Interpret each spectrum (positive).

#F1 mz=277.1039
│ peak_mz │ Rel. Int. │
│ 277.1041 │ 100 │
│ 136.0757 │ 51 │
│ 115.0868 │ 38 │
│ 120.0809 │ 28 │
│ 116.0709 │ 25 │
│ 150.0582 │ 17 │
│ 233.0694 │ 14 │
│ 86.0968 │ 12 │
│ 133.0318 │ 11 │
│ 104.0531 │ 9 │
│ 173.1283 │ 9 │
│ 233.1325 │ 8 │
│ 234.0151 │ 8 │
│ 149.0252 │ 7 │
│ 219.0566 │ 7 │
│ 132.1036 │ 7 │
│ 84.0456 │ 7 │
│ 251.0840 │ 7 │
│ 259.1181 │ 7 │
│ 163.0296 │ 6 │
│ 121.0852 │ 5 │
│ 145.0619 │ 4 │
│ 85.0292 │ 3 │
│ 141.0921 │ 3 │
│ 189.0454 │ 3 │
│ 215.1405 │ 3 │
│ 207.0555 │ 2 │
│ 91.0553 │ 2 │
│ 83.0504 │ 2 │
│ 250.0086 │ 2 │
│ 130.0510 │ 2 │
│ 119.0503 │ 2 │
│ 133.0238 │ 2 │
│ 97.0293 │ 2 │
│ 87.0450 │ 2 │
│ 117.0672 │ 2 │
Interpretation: By mass alone: 116.0709 C5H10NO2+, 115.0868 C5H11N2O+, 86.0968 C5H12N+, 85.0292 C4H5O2+. Often a marker: 86.0968 (leucine or isoleucine immonium); isomers are possible. Tentative formulas, best first: C11H21N2O2S2+ 0.48. tR 36 s.

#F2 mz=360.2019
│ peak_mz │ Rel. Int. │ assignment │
│ 120.0809 │ 100 │  │
│ 166.0861 │ 88 │ C9H12NO2+ (loss of C8H18O5) │
│ 85.0289 │ 70 │ C4H5O2+ │
│ 195.1225 │ 65 │ C8H19O5+ (loss of C9H11NO2) │
│ 145.0494 │ 59 │ C6H9O4+ │
│ 127.0390 │ 57 │ C6H7O3+ │
│ 86.0970 │ 37 │  │
│ 89.0602 │ 31 │ C4H9O2+ │
│ 97.0289 │ 21 │ C5H5O2+ │
│ 133.0860 │ 21 │ C6H13O3+ │
│ 201.1265 │ 17 │  │
│ 121.0857 │ 12 │  │
│ 167.0921 │ 12 │  │
│ 163.0629 │ 7 │  │
│ 146.0534 │ 4 │  │
│ 177.1136 │ 3 │  │
│ 298.1429 │ 3 │  │
│ 88.0407 │ 3 │  │
│ 123.0455 │ 3 │  │
│ 129.1036 │ 3 │  │
│ 143.1193 │ 3 │  │
│ 116.0719 │ 3 │  │
│ 191.0395 │ 3 │  │
│ 102.0925 │ 3 │  │
│ 109.0296 │ 3 │  │
│ 128.0436 │ 3 │  │
│ 149.0609 │ 3 │  │
│ 196.1281 │ 3 │  │
│ 99.0452 │ 2 │  │
│ 200.0462 │ 2 │  │
│ 181.0501 │ 2 │  │
│ 163.0768 │ 2 │  │
│ 91.0404 │ 2 │  │
│ 130.0511 │ 2 │  │
│ 185.1667 │ 2 │  │
│ 215.1405 │ 2 │  │
Interpretation: Best ion formula, uncertain: C17H30NO7+. This scan alone may not settle the call. tR 36 s.

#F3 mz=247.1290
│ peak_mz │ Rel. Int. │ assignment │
│ 118.0865 │ 100 │ C5H12NO2+ (loss of C5H7NO3) │
│ 86.0969 │ 85 │ C5H12N+ (loss of C5H7NO5) │
│ 201.1231 │ 65 │ C9H17N2O3+ (loss of CH2O2) │
│ 132.1019 │ 53 │ C6H14NO2+ (loss of C4H5NO3) │
│ 84.0449 │ 46 │ C4H6NO+ (loss of C6H13NO4) │
│ 166.0862 │ 39 │ C9H12NO2+ (loss of CH7NO3) │
│ 247.1306 │ 37 │ C10H19N2O5+ precursor │
│ 124.0871 │ 36 │  │
│ 184.0967 │ 35 │ C9H14NO3+ (loss of CH5NO2) │
│ 141.1040 │ 34 │  │
│ 212.0918 │ 33 │ C10H14NO4+ (loss of H2O + NH3) │
│ 187.1076 │ 25 │ C8H15N2O3+ (loss of C2H4O2) │
│ 88.0407 │ 23 │  │
│ 130.0501 │ 20 │ C5H8NO3+ (loss of C5H11NO2) │
│ 230.1056 │ 20 │  │
│ 229.1182 │ 19 │ C10H17N2O4+ (loss of H2O) │
│ 87.0567 │ 17 │  │
│ 115.0868 │ 16 │ C5H11N2O+ (loss of C5H8O4) │
│ 143.1178 │ 15 │ C7H15N2O+ (loss of C3H4O4) │
│ 219.0208 │ 14 │  │
│ 104.0532 │ 12 │  │
│ 156.1019 │ 12 │ C8H14NO2+ (loss of C2H5NO3) │
│ 116.0712 │ 11 │ C5H10NO2+ (loss of C5H9NO3) │
│ 112.0772 │ 11 │  │
│ 215.0888 │ 11 │  │
│ 142.9692 │ 11 │  │
│ 110.0239 │ 11 │ C5H4NO2+ (loss of C5H15NO3) │
│ 133.0988 │ 10 │  │
│ 98.0252 │ 9 │  │
│ 213.0981 │ 9 │  │
│ 167.0918 │ 9 │  │
│ 183.1152 │ 9 │  │
│ 150.0604 │ 9 │  │
│ 185.1201 │ 8 │  │
│ 202.1291 │ 8 │  │
│ 191.0612 │ 8 │  │
Interpretation: Ion C10H19N2O5+, likely [M+H]+ of C10H18N2O5; structure open. Class: Carboxylic acids and derivatives. tR 36 s.
Ranked candidates for C10H18N2O5 [M+H]+: aspartylleucine, CC(C)CC(NC(=O)C(N)CC(=O)O)C(=O)O 0.30; Asp-Ile, CCC(C)C(NC(=O)C(N)CC(=O)O)C(=O)O 0.23; not listed 0.47

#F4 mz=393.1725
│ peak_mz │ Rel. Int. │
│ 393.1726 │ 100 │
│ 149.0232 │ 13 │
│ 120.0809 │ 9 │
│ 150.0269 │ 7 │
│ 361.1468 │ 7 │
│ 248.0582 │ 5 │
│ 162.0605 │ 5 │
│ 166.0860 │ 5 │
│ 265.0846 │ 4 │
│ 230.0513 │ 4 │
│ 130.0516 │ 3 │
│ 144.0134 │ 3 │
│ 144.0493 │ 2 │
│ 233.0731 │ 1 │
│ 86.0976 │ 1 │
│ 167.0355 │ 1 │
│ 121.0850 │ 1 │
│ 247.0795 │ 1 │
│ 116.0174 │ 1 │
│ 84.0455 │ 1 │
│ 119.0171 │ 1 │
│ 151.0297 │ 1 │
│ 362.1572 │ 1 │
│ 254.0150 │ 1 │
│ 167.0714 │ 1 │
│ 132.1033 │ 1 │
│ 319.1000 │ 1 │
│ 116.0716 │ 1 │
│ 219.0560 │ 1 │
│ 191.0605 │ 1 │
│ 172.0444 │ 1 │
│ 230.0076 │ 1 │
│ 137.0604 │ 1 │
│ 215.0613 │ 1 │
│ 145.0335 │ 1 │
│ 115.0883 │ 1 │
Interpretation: Losses from the precursor: CH4O to 361.1468. By mass alone: 120.0809 C8H10N+. Often a marker: 120.0809 (phenylalanine immonium); isomers are possible. tR 38 s.

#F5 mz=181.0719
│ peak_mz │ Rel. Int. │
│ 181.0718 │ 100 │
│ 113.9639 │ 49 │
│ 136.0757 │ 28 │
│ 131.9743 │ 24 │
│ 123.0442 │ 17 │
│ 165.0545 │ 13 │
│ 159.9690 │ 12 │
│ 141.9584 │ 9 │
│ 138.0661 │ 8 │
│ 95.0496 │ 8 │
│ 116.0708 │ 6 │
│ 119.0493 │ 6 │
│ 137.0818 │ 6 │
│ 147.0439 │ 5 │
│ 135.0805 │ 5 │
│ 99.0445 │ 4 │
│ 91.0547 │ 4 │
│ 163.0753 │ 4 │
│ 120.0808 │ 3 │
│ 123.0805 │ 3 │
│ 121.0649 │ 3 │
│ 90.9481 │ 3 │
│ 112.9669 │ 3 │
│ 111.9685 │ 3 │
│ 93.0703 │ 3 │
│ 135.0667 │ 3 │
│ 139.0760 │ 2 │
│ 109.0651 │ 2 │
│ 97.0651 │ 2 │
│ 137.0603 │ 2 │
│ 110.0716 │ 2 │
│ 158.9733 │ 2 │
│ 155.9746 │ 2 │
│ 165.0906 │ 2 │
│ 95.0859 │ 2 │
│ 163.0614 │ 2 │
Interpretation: Best ion formula, uncertain: C7H9N4O2+. tR 38 s.

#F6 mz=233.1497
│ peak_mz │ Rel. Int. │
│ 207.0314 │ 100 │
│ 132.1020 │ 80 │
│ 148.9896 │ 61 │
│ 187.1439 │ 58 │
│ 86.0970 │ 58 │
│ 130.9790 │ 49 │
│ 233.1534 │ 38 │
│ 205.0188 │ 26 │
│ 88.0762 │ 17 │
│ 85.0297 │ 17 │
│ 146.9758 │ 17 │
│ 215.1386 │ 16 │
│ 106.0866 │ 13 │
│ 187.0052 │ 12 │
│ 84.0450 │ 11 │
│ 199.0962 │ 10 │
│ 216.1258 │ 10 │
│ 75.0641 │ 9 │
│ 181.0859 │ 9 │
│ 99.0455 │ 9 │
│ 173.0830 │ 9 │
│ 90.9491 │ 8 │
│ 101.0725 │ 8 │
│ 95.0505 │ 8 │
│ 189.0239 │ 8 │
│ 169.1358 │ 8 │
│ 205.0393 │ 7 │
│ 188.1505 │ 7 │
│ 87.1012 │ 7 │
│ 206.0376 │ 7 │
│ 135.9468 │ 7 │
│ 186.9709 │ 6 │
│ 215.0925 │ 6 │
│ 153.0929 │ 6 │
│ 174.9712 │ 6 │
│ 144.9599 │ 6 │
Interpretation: Ion C10H21N2O4+, likely [M+H]+ of C10H20N2O4; structure open. tR 38 s.

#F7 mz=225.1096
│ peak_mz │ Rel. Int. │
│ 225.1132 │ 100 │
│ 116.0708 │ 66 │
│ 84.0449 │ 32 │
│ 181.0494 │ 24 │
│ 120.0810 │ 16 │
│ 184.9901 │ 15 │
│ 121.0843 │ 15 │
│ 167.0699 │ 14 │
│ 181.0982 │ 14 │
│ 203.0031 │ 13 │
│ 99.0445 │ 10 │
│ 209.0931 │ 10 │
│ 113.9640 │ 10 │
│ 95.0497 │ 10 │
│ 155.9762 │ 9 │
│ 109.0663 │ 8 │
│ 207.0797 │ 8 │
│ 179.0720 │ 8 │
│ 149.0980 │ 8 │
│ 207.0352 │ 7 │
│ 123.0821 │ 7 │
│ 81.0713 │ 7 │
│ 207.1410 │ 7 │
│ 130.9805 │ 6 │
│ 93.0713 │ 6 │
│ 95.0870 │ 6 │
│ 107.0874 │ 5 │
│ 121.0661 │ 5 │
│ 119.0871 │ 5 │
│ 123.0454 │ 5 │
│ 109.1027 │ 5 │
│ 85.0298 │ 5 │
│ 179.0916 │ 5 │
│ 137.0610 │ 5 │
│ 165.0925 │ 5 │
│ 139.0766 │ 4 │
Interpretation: By mass alone: 120.0810 C8H10N+, 116.0708 C5H10NO2+, 99.0445 C5H7O2+. Often a marker: 120.0810 (phenylalanine immonium); isomers are possible. tR 39 s.

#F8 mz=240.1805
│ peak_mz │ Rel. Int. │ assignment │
│ 195.1227 │ 100 │ C8H19O5+ (loss of C2H7N) │
│ 89.0602 │ 66 │ C4H9O2+ (loss of C6H17NO3) │
│ 133.0860 │ 36 │  │
│ 196.1257 │ 11 │  │
│ 177.1123 │ 7 │ C8H17O4+ (loss of C2H9NO) │
│ 90.0635 │ 6 │  │
│ 107.0706 │ 6 │ C4H11O3+ (loss of C6H15NO2) │
│ 151.0964 │ 6 │ C6H15O4+ (loss of C4H11NO) │
│ 134.0893 │ 5 │  │
│ 150.9816 │ 2 │  │
│ 217.0161 │ 2 │  │
Interpretation: Likely 3,6,9,12-Tetraoxatetradecan-1-ol, CCOCCOCCOCCOCCO (C10H22O5, [M+NH4]+). Class: Organooxygen compounds. tR 39 s.
Ranked candidates for C10H22O5 [M+NH4]+: 3,6,9,12-Tetraoxatetradecan-1-ol, CCOCCOCCOCCOCCO 0.73; not listed 0.27

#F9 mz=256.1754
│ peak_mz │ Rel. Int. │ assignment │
│ 89.0602 │ 100 │ C4H9O2+ (loss of C6H17NO4) │
│ 239.1486 │ 79 │ C10H23O6+ (loss of NH3) │
│ 133.0859 │ 73 │ C6H13O3+ (loss of C4H13NO3) │
│ 233.0696 │ 17 │  │
│ 168.0565 │ 11 │  │
│ 177.0593 │ 11 │  │
│ 177.1118 │ 10 │ C8H17O4+ (loss of C2H9NO2) │
│ 240.1562 │ 9 │  │
│ 85.0290 │ 9 │ C4H5O2+ (loss of C6H21NO4) │
│ 84.9605 │ 9 │  │
│ 104.1084 │ 8 │  │
│ 215.0624 │ 7 │  │
│ 134.0908 │ 7 │  │
│ 151.0983 │ 7 │  │
│ 187.0087 │ 6 │  │
│ 191.0618 │ 6 │  │
│ 84.0457 │ 5 │  │
│ 234.9936 │ 5 │  │
│ 90.0642 │ 4 │  │
│ 189.0236 │ 4 │  │
│ 97.0295 │ 4 │  │
│ 111.0810 │ 4 │  │
│ 239.1264 │ 4 │  │
│ 109.0655 │ 3 │  │
│ 189.0444 │ 3 │  │
│ 240.0594 │ 3 │  │
│ 120.0817 │ 3 │  │
│ 95.0504 │ 3 │  │
│ 195.1250 │ 3 │  │
│ 239.0931 │ 2 │  │
│ 85.0660 │ 2 │  │
│ 123.0816 │ 2 │  │
│ 221.1201 │ 2 │  │
│ 123.1174 │ 2 │  │
│ 87.0451 │ 2 │  │
│ 84.0819 │ 2 │  │
Interpretation: Best ion formula, uncertain: C10H26NO6+. This scan alone may not settle the call. tR 39 s.
Ranked candidates for C10H22O6 [M+NH4]+: pentaethylene glycol, OCCOCCOCCOCCOCCO 0.14; not listed 0.86

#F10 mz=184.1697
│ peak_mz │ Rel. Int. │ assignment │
│ 102.0917 │ 100 │ C5H12NO+ (loss of C6H10) │
│ 126.0914 │ 35 │ C7H12NO+ (loss of C4H10) │
│ 184.1695 │ 20 │ C11H22NO+ precursor │
│ 125.0599 │ 11 │  │
│ 125.1074 │ 10 │  │
│ 98.0604 │ 10 │ C5H8NO+ (loss of C6H14) │
│ 153.0546 │ 9 │  │
│ 117.9799 │ 8 │  │
│ 103.0950 │ 6 │  │
│ 113.9638 │ 6 │  │
│ 166.0858 │ 6 │  │
│ 109.0650 │ 5 │  │
│ 139.0753 │ 5 │  │
│ 97.0652 │ 5 │ C6H9O+ (loss of C5H13N) │
│ 143.1179 │ 5 │  │
│ 121.0649 │ 5 │  │
│ 95.0496 │ 4 │  │
│ 116.9722 │ 4 │  │
│ 138.0910 │ 4 │  │
│ 84.9603 │ 4 │  │
│ 84.0813 │ 3 │  │
│ 111.0807 │ 3 │  │
│ 87.0445 │ 3 │  │
│ 149.0598 │ 3 │  │
│ 93.0704 │ 3 │  │
│ 100.0760 │ 3 │  │
│ 107.0857 │ 3 │  │
│ 167.1066 │ 3 │  │
│ 85.0654 │ 3 │  │
│ 95.0859 │ 3 │  │
│ 167.0704 │ 3 │  │
│ 141.0548 │ 3 │  │
│ 125.0965 │ 3 │  │
│ 131.9741 │ 3 │  │
│ 114.9565 │ 2 │  │
│ 79.0549 │ 2 │  │
Interpretation: Ion C11H22NO+, likely [M+H]+ of C11H21NO; structure open. tR 39 s.

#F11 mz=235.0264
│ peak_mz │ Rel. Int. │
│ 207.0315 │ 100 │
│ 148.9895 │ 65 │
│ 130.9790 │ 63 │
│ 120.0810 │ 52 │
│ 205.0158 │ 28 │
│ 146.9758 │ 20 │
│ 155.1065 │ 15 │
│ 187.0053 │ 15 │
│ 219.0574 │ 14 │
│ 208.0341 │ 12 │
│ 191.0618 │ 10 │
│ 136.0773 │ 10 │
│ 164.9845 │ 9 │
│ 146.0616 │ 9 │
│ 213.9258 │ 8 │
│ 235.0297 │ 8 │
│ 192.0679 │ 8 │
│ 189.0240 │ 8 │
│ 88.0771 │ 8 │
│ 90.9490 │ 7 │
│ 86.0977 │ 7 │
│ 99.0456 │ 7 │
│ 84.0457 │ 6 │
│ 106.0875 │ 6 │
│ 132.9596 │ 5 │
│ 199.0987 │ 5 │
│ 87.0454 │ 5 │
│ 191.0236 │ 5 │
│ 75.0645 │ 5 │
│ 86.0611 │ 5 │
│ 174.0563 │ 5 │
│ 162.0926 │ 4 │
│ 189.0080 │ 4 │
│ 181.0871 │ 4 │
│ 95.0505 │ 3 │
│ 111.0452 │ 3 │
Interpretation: Likely iron adduct ion: FeC7H15O5+. tR 39 s.

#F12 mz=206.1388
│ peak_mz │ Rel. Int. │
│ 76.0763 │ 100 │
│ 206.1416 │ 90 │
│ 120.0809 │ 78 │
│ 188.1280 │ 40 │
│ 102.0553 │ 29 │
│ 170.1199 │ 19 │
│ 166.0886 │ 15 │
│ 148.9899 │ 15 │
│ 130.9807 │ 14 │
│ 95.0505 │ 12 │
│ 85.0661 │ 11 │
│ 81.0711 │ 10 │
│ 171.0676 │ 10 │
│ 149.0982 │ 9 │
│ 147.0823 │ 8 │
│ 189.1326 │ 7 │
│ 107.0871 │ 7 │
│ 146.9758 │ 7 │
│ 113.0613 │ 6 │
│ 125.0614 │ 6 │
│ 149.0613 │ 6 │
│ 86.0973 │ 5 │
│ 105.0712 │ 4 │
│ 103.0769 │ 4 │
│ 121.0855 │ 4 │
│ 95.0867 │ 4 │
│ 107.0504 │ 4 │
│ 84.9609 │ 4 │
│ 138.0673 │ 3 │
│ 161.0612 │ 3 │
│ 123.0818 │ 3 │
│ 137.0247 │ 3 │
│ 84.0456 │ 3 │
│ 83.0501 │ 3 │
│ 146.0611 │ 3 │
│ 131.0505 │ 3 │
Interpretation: Losses from the precursor: H2O to 188.1280. Tentative formulas, best first: C9H20NO4+ 0.89. The first would be C9H19NO4 as [M+H]+. Assuming C9H20NO4+: main product ions: 188.1280 C9H18NO3+, 120.0809 C8H10N+, 102.0553 C4H8NO2+, 86.0973 C5H12N+, 76.0763 C3H10NO+. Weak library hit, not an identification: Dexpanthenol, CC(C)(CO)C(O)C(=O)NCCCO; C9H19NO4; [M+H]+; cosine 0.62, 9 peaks. tR 41 s.

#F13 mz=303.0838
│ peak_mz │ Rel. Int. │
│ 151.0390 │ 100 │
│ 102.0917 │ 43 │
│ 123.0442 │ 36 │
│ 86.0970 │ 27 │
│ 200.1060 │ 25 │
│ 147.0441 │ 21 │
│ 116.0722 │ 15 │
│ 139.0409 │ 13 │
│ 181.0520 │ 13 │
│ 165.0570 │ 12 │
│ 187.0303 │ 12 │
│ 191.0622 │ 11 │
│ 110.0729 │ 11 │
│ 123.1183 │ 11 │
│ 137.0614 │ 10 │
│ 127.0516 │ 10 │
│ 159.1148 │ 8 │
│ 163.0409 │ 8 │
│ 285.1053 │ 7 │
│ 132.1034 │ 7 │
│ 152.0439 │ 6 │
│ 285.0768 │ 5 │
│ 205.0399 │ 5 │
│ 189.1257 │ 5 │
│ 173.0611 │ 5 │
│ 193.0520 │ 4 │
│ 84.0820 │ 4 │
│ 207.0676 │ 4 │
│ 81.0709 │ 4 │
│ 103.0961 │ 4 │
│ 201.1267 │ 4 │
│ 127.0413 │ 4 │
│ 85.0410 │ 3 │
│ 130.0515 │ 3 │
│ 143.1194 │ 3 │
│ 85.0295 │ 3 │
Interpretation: By mass alone: 123.0442 C7H7O2+, 102.0917 C5H12NO+, 86.0970 C5H12N+. Often a marker: 86.0970 (leucine or isoleucine immonium); isomers are possible. tR 42 s.

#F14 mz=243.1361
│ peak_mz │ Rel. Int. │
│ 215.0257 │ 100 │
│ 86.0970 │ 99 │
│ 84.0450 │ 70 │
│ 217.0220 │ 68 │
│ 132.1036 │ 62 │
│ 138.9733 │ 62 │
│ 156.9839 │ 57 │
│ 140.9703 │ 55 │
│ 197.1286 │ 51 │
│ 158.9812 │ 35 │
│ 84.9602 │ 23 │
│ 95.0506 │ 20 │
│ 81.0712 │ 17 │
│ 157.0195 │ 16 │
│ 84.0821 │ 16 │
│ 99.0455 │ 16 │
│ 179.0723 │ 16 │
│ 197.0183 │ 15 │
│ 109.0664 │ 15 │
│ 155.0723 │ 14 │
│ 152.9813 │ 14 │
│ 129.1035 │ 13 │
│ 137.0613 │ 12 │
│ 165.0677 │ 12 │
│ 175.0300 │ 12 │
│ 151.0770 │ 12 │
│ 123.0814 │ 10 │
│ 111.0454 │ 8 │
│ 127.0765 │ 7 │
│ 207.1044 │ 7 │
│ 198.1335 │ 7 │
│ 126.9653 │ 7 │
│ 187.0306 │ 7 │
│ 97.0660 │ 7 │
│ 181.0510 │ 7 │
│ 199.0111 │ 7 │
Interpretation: By mass alone: 86.0970 C5H12N+, 84.0450 C4H6NO+. Often a marker: 86.0970 (leucine or isoleucine immonium), 84.0450 (glutamate or glutamine fragment); isomers are possible. tR 42 s.

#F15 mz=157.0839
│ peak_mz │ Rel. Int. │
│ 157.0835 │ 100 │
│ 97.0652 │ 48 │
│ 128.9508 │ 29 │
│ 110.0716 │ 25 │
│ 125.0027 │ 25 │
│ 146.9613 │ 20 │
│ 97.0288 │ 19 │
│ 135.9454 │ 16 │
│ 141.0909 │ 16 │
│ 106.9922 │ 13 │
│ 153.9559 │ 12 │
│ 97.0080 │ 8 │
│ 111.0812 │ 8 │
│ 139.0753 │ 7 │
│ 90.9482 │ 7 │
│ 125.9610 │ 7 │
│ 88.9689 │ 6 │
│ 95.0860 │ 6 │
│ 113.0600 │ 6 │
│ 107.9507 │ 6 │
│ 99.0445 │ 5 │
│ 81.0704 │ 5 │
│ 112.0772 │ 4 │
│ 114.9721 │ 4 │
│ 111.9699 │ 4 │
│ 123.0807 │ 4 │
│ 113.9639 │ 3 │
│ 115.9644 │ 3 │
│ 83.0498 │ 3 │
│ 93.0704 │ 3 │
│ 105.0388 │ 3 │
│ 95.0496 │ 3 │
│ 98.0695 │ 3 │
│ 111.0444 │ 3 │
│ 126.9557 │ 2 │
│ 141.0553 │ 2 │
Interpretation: Best ion formula, uncertain: C6H14NaO3+. The call may need more than this one scan. tR 43 s.

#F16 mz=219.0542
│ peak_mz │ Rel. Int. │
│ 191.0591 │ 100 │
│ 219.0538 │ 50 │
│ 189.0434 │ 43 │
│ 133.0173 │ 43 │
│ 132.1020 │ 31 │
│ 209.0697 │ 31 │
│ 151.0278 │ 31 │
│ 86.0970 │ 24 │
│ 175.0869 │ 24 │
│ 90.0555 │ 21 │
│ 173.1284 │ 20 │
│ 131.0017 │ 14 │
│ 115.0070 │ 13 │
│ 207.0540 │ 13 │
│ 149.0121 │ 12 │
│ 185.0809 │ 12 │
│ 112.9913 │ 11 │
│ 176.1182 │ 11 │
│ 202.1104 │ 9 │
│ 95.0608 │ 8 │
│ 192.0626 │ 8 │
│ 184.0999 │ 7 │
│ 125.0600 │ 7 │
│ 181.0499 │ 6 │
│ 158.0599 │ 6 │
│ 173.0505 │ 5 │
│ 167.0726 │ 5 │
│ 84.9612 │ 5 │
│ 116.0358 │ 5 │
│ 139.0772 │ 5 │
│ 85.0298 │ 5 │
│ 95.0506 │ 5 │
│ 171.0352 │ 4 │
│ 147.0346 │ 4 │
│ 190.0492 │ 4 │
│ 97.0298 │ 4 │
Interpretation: Likely iron adduct ion: FeC5H15N4O2+. This scan alone may not settle the call. tR 43 s.

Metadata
Listed for the study as a whole: Homo sapiens, environmental samples
Mass spectrometer: Orbitrap (Q-Exactive)
Preparation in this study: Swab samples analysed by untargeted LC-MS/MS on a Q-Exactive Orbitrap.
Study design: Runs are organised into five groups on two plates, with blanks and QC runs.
Material: swab
